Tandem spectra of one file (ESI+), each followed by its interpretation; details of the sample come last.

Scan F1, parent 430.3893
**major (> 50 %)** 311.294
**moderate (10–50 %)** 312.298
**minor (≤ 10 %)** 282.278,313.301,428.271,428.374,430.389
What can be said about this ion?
[M]+ of C25H52NO4; a weak lead is bis(2-hydroxyethyl)-methyl-(2-octadecanoyloxyethyl)azanium, CCCCCCCCCCCCCCCCCC(=O)OCC[N+](C)(CCO)CCO or something close to it. Estimated probability 0.62. It comes off at 539 s.
Possible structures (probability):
bis(2-hydroxyethyl)-methyl-(2-octadecanoyloxyethyl)azanium, CCCCCCCCCCCCCCCCCC(=O)OCC[N+](C)(CCO)CCO as [M]+ (62%)
2-(2-prop-2-enoxyethoxy)ethyl octadecanoate, C=CCOCCOCCOC(=O)CCCCCCCCCCCCCCCCC as [M+NH4]+ (4%)
2-[2-[2-(methylamino)ethoxy]ethoxy]ethyl octadecanoate, CCCCCCCCCCCCCCCCCC(=O)OCCOCCOCCNC as [M+H]+ (3%)
none of these (31%)

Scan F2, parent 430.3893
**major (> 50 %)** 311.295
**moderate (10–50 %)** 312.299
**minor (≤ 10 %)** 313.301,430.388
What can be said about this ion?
[M]+ of C25H52NO4; a weak lead is bis(2-hydroxyethyl)-methyl-(2-octadecanoyloxyethyl)azanium, CCCCCCCCCCCCCCCCCC(=O)OCC[N+](C)(CCO)CCO or something close to it. Estimated probability 0.62. It comes off at 536 s.
Possible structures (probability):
bis(2-hydroxyethyl)-methyl-(2-octadecanoyloxyethyl)azanium, CCCCCCCCCCCCCCCCCC(=O)OCC[N+](C)(CCO)CCO as [M]+ (62%)
2-(2-prop-2-enoxyethoxy)ethyl octadecanoate, C=CCOCCOCCOC(=O)CCCCCCCCCCCCCCCCC as [M+NH4]+ (4%)
2-[2-[2-(methylamino)ethoxy]ethoxy]ethyl octadecanoate, CCCCCCCCCCCCCCCCCC(=O)OCCOCCOCCNC as [M+H]+ (3%)
none of these (31%)

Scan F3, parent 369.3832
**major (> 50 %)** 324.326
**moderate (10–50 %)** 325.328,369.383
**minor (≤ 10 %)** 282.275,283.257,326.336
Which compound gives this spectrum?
[M+H]+ of C23H48N2O; probably Stearamidopropyl dimethylamine, CCCCCCCCCCCCCCCCCC(=O)NCCCN(C)C or a near isomer. Class: Fatty Acyls. Estimated probability 0.80. It comes off at 520 s.
Possible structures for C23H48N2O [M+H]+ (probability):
Stearamidopropyl dimethylamine, CCCCCCCCCCCCCCCCCC(=O)NCCCN(C)C (80%)
none of these (20%)

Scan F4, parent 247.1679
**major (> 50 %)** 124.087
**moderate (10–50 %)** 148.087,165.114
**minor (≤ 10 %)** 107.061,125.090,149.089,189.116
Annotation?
Best ion formula, uncertain: C12H19N6+. Estimated probability 0.74. It comes off at 857 s.

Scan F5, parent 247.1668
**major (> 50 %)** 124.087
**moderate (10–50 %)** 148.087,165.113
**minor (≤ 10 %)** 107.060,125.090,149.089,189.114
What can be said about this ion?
Best ion formula, uncertain: C12H19N6+. Estimated probability 0.74. It comes off at 855 s.

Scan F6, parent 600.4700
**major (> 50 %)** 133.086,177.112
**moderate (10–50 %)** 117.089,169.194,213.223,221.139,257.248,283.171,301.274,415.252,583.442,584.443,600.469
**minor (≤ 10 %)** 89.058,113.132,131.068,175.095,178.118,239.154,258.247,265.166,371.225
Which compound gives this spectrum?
[M+NH4]+ of C30H62O10; a weak lead is Polidocanol, CCCCCCCCCCCCOCCOCCOCCOCCOCCOCCOCCOCCOCCO or something close to it. Class: Organooxygen compounds. Estimated probability 0.58. It comes off at 522 s.
Possible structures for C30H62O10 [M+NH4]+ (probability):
Polidocanol, CCCCCCCCCCCCOCCOCCOCCOCCOCCOCCOCCOCCOCCO (58%)
none of these (42%)

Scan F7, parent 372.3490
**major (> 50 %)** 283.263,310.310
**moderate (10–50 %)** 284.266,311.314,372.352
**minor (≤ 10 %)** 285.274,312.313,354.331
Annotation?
Ion C22H46NO3+, likely [M+H]+ of C22H45NO3; structure open. Estimated probability 0.82. It comes off at 506 s.
Possible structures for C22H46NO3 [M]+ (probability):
2-hexadecanoyloxyethyl-(2-hydroxyethyl)-dimethylazanium, CCCCCCCCCCCCCCCC(=O)OCC[N+](C)(C)CCO (11%)
none of these (89%)

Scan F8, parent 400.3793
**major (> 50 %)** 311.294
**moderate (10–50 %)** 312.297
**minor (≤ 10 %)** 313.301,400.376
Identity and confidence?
[M]+ of C24H50NO3; a weak lead is 2-hydroxyethyl-dimethyl-(2-octadecanoyloxyethyl)azanium, CCCCCCCCCCCCCCCCCC(=O)OCC[N+](C)(C)CCO or something close to it. Estimated probability 0.59. It comes off at 552 s.
Possible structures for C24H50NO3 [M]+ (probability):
2-hydroxyethyl-dimethyl-(2-octadecanoyloxyethyl)azanium, CCCCCCCCCCCCCCCCCC(=O)OCC[N+](C)(C)CCO (59%)
none of these (41%)

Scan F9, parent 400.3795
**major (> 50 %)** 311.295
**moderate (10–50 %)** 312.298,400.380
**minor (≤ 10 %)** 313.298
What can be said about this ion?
[M]+ of C24H50NO3; a weak lead is 2-hydroxyethyl-dimethyl-(2-octadecanoyloxyethyl)azanium, CCCCCCCCCCCCCCCCCC(=O)OCC[N+](C)(C)CCO or something close to it. Estimated probability 0.59. It comes off at 550 s.
Possible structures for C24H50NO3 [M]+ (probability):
2-hydroxyethyl-dimethyl-(2-octadecanoyloxyethyl)azanium, CCCCCCCCCCCCCCCCCC(=O)OCC[N+](C)(C)CCO (59%)
none of these (41%)

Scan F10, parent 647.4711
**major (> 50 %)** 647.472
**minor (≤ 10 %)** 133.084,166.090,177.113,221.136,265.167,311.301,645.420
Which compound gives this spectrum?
Ion C33H68NaO10+, likely [M+Na]+ of C33H68O10; structure open. This scan alone may not settle the call. Estimated probability 0.72. It comes off at 601 s.
Possible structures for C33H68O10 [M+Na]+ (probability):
CCCCCCCCCCCCCCCOCCOCCOCCOCCOCCOCCOCCOCCOCCO (17%)
CCCCCCCCCCCCOCC(C)OCC(C)OCC(C)OCCOCCOCCOCCOCCOCCO (7%)
CCCCCCCCCCCCCOCCOCCOCCOCCOCCOCCOCCOCCOCCOCC (6%)
none of these (70%)

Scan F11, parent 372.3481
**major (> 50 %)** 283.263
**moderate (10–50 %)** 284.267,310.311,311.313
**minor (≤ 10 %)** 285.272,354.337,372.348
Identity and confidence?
Peaks explained: 354.337 C22H44NO2+, 310.311 C20H40NO+, 283.263 C18H35O2+. Ion C22H46NO3+, likely [M+H]+ of C22H45NO3; structure open. Estimated probability 0.82. It comes off at 504 s.
Possible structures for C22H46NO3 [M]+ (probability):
2-hexadecanoyloxyethyl-(2-hydroxyethyl)-dimethylazanium, CCCCCCCCCCCCCCCC(=O)OCC[N+](C)(C)CCO (11%)
none of these (89%)

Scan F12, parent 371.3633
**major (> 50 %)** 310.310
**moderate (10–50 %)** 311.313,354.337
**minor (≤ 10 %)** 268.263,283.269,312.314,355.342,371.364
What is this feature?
Peaks explained: 354.337 C22H44NO2+, 310.310 C20H40NO+. Ion C22H47N2O2+, likely [M+H]+ of C22H46N2O2; structure open. Estimated probability 0.99. It comes off at 499 s.
Possible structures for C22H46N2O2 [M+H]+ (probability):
N-[2-(2-hydroxyethylamino)ethyl]octadecanamide, CCCCCCCCCCCCCCCCCC(=O)NCCNCCO (30%)
N-(2-aminoethyl)-N-(2-hydroxyethyl)octadecanamide, CCCCCCCCCCCCCCCCCC(=O)N(CCN)CCO (3%)
none of these (67%)

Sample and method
Source given for the study: Homo sapiens
MS platform: maXis
This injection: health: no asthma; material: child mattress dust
Title: Mattress Dust
